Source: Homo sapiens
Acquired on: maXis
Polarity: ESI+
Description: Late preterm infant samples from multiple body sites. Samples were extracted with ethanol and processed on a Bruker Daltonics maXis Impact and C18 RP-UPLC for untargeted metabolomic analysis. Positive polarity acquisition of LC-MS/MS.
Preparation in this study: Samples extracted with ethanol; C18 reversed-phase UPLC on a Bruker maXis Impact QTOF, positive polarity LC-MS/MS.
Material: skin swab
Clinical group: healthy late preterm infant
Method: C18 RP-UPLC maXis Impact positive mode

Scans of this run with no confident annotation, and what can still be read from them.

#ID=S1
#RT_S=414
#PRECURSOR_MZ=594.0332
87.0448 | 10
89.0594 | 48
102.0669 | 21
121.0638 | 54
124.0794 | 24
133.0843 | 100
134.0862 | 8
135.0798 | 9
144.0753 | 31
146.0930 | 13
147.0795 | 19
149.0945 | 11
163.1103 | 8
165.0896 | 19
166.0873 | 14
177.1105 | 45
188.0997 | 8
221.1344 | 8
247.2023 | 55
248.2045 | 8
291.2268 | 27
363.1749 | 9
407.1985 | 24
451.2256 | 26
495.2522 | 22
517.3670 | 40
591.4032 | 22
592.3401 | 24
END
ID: By mass alone: 144.0753 C5H10N3O2+, 89.0594 C4H9O2+, 87.0448 C4H7O2+.

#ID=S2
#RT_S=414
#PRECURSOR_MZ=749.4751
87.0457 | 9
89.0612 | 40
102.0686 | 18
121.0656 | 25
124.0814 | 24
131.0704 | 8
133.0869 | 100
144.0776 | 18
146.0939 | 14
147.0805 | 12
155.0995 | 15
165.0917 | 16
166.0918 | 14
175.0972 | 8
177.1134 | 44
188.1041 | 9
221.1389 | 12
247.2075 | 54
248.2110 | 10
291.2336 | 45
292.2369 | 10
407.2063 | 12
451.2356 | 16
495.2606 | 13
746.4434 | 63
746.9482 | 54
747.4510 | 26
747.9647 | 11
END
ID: By mass alone: 89.0612 C4H9O2+, 87.0457 C4H7O2+.

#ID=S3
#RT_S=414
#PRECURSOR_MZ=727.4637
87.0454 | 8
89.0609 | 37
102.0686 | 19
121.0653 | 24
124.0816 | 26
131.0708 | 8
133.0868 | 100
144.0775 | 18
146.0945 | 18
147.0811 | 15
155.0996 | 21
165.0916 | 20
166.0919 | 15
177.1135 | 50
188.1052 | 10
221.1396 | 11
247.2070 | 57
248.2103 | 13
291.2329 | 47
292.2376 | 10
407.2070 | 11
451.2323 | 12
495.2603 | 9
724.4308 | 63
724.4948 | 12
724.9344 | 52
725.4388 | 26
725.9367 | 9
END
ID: By mass alone: 89.0609 C4H9O2+, 87.0454 C4H7O2+.

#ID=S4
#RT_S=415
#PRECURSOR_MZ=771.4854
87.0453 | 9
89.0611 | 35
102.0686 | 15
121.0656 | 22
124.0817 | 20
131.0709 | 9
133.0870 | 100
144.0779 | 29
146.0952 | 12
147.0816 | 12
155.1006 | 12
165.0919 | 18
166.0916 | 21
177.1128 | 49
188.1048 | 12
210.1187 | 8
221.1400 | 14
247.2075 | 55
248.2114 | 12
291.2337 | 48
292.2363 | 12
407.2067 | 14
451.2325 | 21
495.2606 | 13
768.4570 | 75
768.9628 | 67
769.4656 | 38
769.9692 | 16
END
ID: By mass alone: 89.0611 C4H9O2+, 87.0453 C4H7O2+.

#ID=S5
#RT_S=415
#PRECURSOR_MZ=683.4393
80.0561 | 8
85.1022 | 7 [C6H13+]
87.0452 | 8 [C4H7O2+]
89.0612 | 36 [C4H9O2+]
102.0692 | 19
121.0652 | 33 [C8H9O+]
124.0813 | 28
133.0866 | 100 [C6H13O3+]
144.0775 | 13
146.0951 | 16
147.0814 | 16 [C10H11O+]
149.0971 | 8 [C10H13O+]
155.1003 | 17
165.0927 | 22 [C10H13O2+]
166.0917 | 12
177.1129 | 45 [C8H17O4+]
221.1402 | 12 [C10H21O5+]
247.2073 | 59 [C17H27O+]
248.2107 | 11
291.2330 | 40
292.2366 | 9
451.2316 | 11 [C22H36NaO8+]
495.2615 | 8 [C24H40NaO9+ loss of C11H24O2]
680.4041 | 70
680.4621 | 14
680.9062 | 50
681.4100 | 32
681.9117 | 8
END
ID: [M+Na]+ of C35H64O11; best candidate, uncertain: CCCCCCCCCc1ccc(OCCOCCOCCOCCOCCOCCOCCOCCOCCOCCO)cc1. A better scan would help confirm this.
Chance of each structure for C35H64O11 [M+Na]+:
  0.52 CCCCCCCCCc1ccc(OCCOCCOCCOCCOCCOCCOCCOCCOCCOCCO)cc1
  0.48 not listed

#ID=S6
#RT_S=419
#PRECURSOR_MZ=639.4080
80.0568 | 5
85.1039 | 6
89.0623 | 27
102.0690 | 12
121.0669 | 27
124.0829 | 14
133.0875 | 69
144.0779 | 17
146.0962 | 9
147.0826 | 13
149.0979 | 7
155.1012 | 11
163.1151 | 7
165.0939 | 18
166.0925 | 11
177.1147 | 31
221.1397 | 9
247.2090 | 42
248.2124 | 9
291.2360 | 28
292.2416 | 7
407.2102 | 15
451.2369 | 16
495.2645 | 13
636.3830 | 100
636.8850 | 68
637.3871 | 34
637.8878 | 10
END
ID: Tentative composition C33H60NaO10+. A better scan would help confirm this.

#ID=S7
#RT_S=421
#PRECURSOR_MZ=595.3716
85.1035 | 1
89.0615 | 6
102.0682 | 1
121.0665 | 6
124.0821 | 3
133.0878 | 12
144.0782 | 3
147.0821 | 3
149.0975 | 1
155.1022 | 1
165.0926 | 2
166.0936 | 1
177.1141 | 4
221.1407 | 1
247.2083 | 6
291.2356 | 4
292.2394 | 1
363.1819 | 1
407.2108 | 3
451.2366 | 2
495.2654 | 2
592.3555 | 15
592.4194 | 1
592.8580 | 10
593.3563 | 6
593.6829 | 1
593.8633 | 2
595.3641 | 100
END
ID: By mass alone: 89.0615 C4H9O2+.

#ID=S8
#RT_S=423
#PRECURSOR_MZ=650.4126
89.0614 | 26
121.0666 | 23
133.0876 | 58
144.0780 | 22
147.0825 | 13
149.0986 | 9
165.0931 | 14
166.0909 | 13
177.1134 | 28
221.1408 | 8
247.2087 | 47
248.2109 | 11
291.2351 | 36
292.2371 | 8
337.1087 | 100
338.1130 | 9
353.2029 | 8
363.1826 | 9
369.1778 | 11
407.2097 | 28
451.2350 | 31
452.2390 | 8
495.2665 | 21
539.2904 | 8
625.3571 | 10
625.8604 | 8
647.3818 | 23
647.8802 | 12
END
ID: By mass alone: 89.0614 C4H9O2+.

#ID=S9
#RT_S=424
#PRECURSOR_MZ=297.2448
67.0574 | 4
69.0726 | 4
79.0557 | 5 [C6H7+]
81.0710 | 11 [C6H9+]
83.0874 | 8 [C6H11+]
93.0715 | 13 [C7H9+]
95.0871 | 28 [C7H11+]
97.0665 | 4 [C6H9O+]
107.0865 | 10 [C8H11+ loss of C10H22O3]
109.1021 | 18 [C8H13+ loss of C10H20O3]
119.0868 | 4 [C9H11+ loss of C9H22O3]
121.1024 | 10 [C9H13+ loss of C9H20O3]
123.1199 | 5
135.1173 | 16 [C10H15+ loss of C8H18O3]
141.1292 | 6 [C9H17O+ loss of C9H16O2]
153.1289 | 34 [C10H17O+ loss of C8H16O2]
154.1308 | 5
158.1898 | 6
163.1136 | 5 [C11H15O+ loss of C7H18O2]
169.1217 | 10 [C10H17O2+ loss of C8H16O]
169.1600 | 28 [C11H21O+ loss of C7H12O2]
170.1621 | 4
183.1393 | 100 [C11H19O2+ loss of C7H14O]
184.1406 | 11
186.2232 | 7
233.2247 | 6 [C17H29+ loss of CH2O2 + H2O]
251.2382 | 21 [C17H31O+ loss of CH2O2]
279.2350 | 4 [C18H31O2+ loss of H2O]
END
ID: Composition C18H33O3+; not identified further. A better scan would help confirm this.

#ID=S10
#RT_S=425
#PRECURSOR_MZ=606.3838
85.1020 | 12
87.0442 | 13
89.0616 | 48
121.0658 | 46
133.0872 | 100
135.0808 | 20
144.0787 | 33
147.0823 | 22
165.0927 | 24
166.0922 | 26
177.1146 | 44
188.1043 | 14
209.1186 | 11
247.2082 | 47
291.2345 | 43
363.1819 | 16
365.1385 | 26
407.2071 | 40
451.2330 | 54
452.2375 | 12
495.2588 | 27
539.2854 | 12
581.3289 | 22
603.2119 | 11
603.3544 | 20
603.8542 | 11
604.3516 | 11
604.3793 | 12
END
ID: By mass alone: 89.0616 C4H9O2+, 87.0442 C4H7O2+, 85.1020 C6H13+.

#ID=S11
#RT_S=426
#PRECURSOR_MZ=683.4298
87.0462 | 1
89.0607 | 2 [C4H9O2+]
121.0652 | 2 [C8H9O+]
133.0868 | 5 [C6H13O3+]
134.0910 | 1
135.0832 | 1
144.0760 | 2
149.0994 | 1
166.0900 | 2
177.1130 | 2 [C8H17O4+]
188.1025 | 1
221.1380 | 1 [C10H21O5+]
247.2069 | 2 [C17H27O+]
261.2233 | 1 [C18H29O+]
291.2334 | 3
305.2476 | 1
337.1084 | 2
338.1081 | 1
363.1783 | 1
365.1386 | 3
366.1407 | 3
407.2061 | 1 [C20H32NaO7+]
451.2341 | 2 [C22H36NaO8+]
495.2549 | 1 [C24H40NaO9+ loss of C11H24O2]
680.4023 | 3
680.9067 | 2
681.4115 | 2
683.4307 | 100 [C35H64NaO11+ precursor]
END
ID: [M+Na]+ of C35H64O11; best candidate, uncertain: CCCCCCCCCc1ccc(OCCOCCOCCOCCOCCOCCOCCOCCOCCOCCO)cc1.
Chance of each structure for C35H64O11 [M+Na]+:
  0.58 CCCCCCCCCc1ccc(OCCOCCOCCOCCOCCOCCOCCOCCOCCOCCO)cc1
  0.42 not listed

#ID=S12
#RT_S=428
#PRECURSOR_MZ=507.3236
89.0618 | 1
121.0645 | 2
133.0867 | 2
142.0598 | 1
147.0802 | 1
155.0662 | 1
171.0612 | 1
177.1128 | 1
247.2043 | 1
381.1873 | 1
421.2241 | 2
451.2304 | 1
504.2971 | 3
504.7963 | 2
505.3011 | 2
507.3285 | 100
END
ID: By mass alone: 142.0598 C5H8N3O2+, 89.0618 C4H9O2+.

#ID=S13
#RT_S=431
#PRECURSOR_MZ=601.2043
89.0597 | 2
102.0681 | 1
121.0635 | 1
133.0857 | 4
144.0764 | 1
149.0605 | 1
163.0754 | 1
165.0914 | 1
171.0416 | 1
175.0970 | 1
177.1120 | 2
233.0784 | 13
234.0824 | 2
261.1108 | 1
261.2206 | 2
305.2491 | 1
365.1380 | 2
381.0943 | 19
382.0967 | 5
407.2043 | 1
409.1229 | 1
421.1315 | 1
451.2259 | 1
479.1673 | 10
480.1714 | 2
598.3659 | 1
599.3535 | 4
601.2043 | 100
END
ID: Tentative composition C25H38NaO15+. The call may need more than this one scan.

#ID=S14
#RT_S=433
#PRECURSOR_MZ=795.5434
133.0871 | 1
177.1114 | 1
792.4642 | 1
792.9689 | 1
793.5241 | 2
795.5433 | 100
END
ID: Tentative composition C39H80NaO14+. This ion alone may not settle the call.

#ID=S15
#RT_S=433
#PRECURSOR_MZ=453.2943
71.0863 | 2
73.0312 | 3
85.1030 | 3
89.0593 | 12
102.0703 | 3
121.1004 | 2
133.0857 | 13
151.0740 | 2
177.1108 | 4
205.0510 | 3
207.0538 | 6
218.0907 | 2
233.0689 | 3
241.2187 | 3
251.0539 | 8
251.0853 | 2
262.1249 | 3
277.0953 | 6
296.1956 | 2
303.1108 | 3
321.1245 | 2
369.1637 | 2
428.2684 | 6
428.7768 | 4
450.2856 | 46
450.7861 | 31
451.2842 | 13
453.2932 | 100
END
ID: By mass alone: 89.0593 C4H9O2+, 85.1030 C6H13+.
